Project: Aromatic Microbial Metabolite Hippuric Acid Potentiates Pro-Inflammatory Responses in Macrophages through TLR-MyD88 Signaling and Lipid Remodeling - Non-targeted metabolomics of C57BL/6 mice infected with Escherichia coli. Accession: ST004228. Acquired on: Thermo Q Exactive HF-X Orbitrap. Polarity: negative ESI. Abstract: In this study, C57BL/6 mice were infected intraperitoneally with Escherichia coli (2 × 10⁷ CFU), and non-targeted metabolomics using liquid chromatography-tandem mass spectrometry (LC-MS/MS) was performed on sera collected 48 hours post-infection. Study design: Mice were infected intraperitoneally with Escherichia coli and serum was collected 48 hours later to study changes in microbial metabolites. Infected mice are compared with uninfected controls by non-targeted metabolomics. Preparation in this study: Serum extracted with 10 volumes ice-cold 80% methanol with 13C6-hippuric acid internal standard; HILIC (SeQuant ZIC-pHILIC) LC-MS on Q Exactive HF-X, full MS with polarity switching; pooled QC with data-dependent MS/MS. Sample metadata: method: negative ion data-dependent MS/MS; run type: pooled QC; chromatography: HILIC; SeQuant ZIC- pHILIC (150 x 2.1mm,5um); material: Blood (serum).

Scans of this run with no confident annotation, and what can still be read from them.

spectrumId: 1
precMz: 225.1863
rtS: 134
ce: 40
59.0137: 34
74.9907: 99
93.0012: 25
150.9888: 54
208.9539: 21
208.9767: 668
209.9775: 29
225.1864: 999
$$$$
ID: The ion is C14H25O2-.

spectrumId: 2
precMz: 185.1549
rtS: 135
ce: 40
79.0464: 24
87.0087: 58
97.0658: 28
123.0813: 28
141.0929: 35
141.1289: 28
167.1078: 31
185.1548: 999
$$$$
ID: C11H21O2-; most likely C11H22O2 as [M-H]-. No structure assigned. The spectrum may be mixed.
Assigned peaks: 97.0658 = C6H9O-; 123.0813 = C8H11O-; 141.0929 = C8H13O2-; 141.1289 = C9H17O-; 185.1548 = C11H21O2- (precursor)

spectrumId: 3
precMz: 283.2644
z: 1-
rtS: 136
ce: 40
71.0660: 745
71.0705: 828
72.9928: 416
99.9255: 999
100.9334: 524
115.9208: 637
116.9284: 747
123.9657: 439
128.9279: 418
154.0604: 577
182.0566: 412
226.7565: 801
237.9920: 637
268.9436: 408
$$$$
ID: Best ion formula, uncertain: C18H35O2-. May be an in-source fragment. Some main peaks are unassigned, so the spectrum may be mixed.

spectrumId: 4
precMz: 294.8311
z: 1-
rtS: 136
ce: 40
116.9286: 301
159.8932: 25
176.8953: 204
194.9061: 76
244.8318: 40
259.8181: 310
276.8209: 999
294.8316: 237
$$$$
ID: Reads as inorganic or metal-containing ion.

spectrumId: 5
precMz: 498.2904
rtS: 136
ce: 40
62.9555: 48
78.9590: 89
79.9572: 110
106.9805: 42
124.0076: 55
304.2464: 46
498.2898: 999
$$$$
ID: [M-H]- of C26H45NO6S; best candidate, uncertain: Taurodeoxycholic acid, CC(CCC(=O)NCCS(=O)(=O)O)C1CCC2C3CCC4CC(O)CCC4(C)C3CC(O)C12C.
Candidates for C26H45NO6S [M-H]-, with the chance of each: Taurodeoxycholic acid, CC(CCC(=O)NCCS(=O)(=O)O)C1CCC2C3CCC4CC(O)CCC4(C)C3CC(O)C12C (0.52); CC(CCC(=O)NCCS(=O)(=O)O)C1CCC2C3C(O)CC4CCCCC4(C)C3CC(O)C12C (0.04); CC(CCC(=O)NCCS(=O)(=O)O)C1CCC2C1C(C)CC1C2C(O)CC2CC(O)CCC21C (0.03); something else (0.41)
Assigned peaks: 106.9805 = C2H3O3S-; 124.0076 = C2H6NO3S-; 498.2898 = C26H44NO6S- (precursor)

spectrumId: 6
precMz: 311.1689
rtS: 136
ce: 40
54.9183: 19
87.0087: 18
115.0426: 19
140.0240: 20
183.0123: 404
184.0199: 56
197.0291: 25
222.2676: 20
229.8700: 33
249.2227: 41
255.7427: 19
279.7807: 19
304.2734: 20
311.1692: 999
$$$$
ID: C17H27O3S-; most likely C17H28O3S as [M-H]-. No structure assigned. Likely class: Benzene and substituted derivatives. This scan alone may not settle the call.
Candidates for C17H28O3S [M-H]-, with the chance of each: 4-undecan-3-ylbenzenesulfonic acid, CCCCCCCCC(CC)c1ccc(S(=O)(=O)O)cc1 (0.12); 4-undecan-6-ylbenzenesulfonic acid, CCCCCC(CCCCC)c1ccc(S(=O)(=O)O)cc1 (0.10); C11-LAS, CCCCCCC(CCCC)c1ccc(S(=O)(=O)O)cc1 (0.06); 4-undecan-2-ylbenzenesulfonic acid, CCCCCCCCCC(C)c1ccc(S(=O)(=O)O)cc1 (0.06); something else (0.66)
Assigned peaks: 87.0087 = C3H3O3-; 183.0123 = C8H7O3S-; 184.0199 = C8H8O3S-•; 311.1692 = C17H27O3S- (precursor)

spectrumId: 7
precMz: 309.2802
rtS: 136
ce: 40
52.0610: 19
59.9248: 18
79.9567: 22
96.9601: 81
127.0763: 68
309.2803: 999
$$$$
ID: C20H37O2-; most likely C20H38O2 as [M-H]-. No structure assigned.

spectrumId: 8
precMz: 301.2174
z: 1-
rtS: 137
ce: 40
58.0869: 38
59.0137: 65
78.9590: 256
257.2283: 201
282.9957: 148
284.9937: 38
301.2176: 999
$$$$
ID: The ion is C20H29O2-. May be an in-source fragment.

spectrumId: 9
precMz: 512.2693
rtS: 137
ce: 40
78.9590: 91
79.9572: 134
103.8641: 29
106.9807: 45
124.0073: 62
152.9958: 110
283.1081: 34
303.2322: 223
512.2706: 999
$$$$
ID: C26H42NO7S-; most likely C26H43NO7S as [M-H]-. No structure assigned. Likely class: Steroids and steroid derivatives.
Candidates for C26H43NO7S [M-H]-, with the chance of each: 7-oxo-taurodeoxycholate, CC(CCC(=O)NCCS(=O)(=O)O)C1CCC2C3C(=O)CC4CC(O)CCC4(C)C3CC(O)C12C (0.35); CC(C=CC(=O)NCCS(=O)(=O)O)C1CCC2C3C(O)C(O)C4CC(O)CCC4(C)C3CCC12C (0.16); something else (0.49)
Assigned peaks: 106.9807 = C2H3O3S-; 124.0073 = C2H6NO3S-; 303.2322 = C20H31O2-; 512.2706 = C26H42NO7S- (precursor)

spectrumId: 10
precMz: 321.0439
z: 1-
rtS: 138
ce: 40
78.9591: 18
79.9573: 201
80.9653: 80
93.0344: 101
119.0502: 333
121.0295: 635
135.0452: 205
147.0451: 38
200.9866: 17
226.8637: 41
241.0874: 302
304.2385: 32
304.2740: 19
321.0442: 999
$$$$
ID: Tentatively O=S(=O)(O)Oc1ccc(C2COc3cc(O)ccc3C2)cc1 or a related isomer (C15H14O6S, [M-H]-).
Candidates for C15H14O6S [M-H]-, with the chance of each: O=S(=O)(O)Oc1ccc(C2COc3cc(O)ccc3C2)cc1 (0.29); O=S(=O)(O)Oc1ccc(C2CCc3ccc(O)cc3O2)cc1 (in silico) (0.03); something else (0.68)
Assigned peaks: 80.9653 = HO3S-; 93.0344 = C6H5O-; 119.0502 = C8H7O-; 121.0295 = C7H5O2-; 135.0452 = C8H7O2-; 147.0451 = C9H7O2-; 241.0874 = C15H13O3-; 321.0442 = C15H13O6S- (precursor)

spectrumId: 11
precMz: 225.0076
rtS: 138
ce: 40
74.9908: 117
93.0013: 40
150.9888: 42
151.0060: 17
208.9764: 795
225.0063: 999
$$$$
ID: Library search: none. Formula candidates: C6H9O7S- 0.82. The first would be C6H10O7S as [M-H]-. If C6H9O7S-: fragment formulas: 208.9764 C5H5O7S-, 150.9888 C3H3O7-, 93.0013 C2H5O2S-, 74.9908 C2H3OS-.

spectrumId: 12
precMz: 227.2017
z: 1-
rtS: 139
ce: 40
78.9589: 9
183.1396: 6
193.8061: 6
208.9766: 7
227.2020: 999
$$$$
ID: C14H27O2-; most likely C14H28O2 as [M-H]-. No structure assigned.

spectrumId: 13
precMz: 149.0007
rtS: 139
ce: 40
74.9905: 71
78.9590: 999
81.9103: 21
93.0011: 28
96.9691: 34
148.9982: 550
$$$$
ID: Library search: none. Formula candidates: C5H6ClO3- 0.17.

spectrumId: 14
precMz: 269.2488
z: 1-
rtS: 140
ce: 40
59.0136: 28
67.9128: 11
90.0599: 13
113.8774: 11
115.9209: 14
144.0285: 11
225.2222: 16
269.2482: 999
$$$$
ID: Best ion formula, uncertain: C17H33O2-.

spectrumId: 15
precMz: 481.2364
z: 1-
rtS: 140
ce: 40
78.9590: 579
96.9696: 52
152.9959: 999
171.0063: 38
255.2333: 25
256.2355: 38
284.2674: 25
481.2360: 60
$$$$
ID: C25H38O7P-; most likely C25H39O7P as [M-H]-. No structure assigned. Likely class: Glycerophospholipids.
Assigned peaks: 78.9590 = O3P-; 96.9696 = H2O4P-; 152.9959 = C3H6O5P-; 481.2360 = C25H38O7P- (precursor)

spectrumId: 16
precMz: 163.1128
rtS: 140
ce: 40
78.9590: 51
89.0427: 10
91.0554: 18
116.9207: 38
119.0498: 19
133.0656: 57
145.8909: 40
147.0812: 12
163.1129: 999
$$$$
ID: The ion is C11H15O-. May be an in-source fragment.

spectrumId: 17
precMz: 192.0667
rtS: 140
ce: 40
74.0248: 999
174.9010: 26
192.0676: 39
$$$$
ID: C10H10NO3-; most likely C10H11NO3 as [M-H]-. No structure assigned.
Assigned peaks: 74.0248 = C2H4NO2-; 192.0676 = C10H10NO3- (precursor)

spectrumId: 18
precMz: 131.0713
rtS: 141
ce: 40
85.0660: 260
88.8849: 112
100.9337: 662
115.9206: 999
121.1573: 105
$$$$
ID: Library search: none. Formula: undetermined. The spectrum may be mixed.

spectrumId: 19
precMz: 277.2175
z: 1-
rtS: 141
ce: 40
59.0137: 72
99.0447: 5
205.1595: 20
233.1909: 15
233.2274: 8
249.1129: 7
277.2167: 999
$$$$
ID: C18H29O2-; most likely C18H30O2 as [M-H]-. No structure assigned. Likely class: Fatty Acyls.
Assigned peaks: 59.0137 = C2H3O2-; 99.0447 = C5H7O2-; 205.1595 = C14H21O-; 233.1909 = C16H25O-; 233.2274 = C17H29-; 277.2167 = C18H29O2- (precursor)

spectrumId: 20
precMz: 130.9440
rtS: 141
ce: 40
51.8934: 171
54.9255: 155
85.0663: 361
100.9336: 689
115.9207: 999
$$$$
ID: Reads as inorganic or metal-containing ion.

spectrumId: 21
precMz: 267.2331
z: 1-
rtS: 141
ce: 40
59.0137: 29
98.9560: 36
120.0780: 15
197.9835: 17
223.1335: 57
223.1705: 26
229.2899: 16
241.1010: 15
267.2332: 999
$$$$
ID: Best ion formula, uncertain: C17H31O2-.

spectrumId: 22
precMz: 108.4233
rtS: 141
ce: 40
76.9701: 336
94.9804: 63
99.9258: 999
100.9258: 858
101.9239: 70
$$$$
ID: Reads as inorganic or metal-containing ion.

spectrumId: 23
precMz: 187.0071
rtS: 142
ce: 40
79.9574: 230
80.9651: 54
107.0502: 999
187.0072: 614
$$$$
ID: Likely p-Cresol sulfate, Cc1ccc(OS(=O)(=O)O)cc1 (C7H8O4S, [M-H]-).
Candidates for C7H8O4S [M-H]-, with the chance of each: p-Cresol sulfate, Cc1ccc(OS(=O)(=O)O)cc1 (0.74); o-cresol sulfate, Cc1ccccc1OS(=O)(=O)O (0.05); something else (0.21)
Assigned peaks: 80.9651 = HO3S-; 107.0502 = C7H7O- (*Oc1ccc(C)cc1); 187.0072 = C7H7O4S- (precursor)

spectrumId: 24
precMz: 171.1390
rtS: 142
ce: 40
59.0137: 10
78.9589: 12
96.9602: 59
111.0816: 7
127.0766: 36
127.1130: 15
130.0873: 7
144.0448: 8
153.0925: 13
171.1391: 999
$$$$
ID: C10H19O2-; most likely C10H20O2 as [M-H]-. No structure assigned.

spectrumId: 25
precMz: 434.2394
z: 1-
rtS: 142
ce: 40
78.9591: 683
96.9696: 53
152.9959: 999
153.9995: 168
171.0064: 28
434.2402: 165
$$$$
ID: [M-H]- of LPA 18:2, C21H39O7P. The selected precursor is its M+1 isotope peak.

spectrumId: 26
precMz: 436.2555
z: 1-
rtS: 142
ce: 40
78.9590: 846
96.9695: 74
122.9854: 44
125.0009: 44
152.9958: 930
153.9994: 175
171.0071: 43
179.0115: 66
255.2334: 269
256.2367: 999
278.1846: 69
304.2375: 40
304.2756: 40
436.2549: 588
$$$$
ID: The ion is C21H40O7P-. The selected precursor is its M+1 isotope peak.

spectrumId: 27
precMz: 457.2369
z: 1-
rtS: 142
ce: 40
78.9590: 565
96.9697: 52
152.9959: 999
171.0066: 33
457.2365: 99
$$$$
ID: Tentatively the lipid LPA 20:4 (C23H39O7P, [M-H]-).
Assigned peaks: 78.9590 = O3P-; 96.9697 = H2O4P-; 152.9959 = C3H6O5P-; 457.2365 = C23H38O7P- (precursor)

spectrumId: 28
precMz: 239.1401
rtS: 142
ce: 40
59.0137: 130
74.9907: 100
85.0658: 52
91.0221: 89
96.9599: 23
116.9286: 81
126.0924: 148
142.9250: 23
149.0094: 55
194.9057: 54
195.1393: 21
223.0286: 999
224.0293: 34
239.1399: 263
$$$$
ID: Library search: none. Formula: undetermined. The spectrum may be mixed.

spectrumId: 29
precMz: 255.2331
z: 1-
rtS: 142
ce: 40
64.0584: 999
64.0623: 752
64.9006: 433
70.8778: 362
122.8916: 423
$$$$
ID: Best ion formula, uncertain: C16H31O2-. May be an in-source fragment. Some main peaks are unassigned, so the spectrum may be mixed.
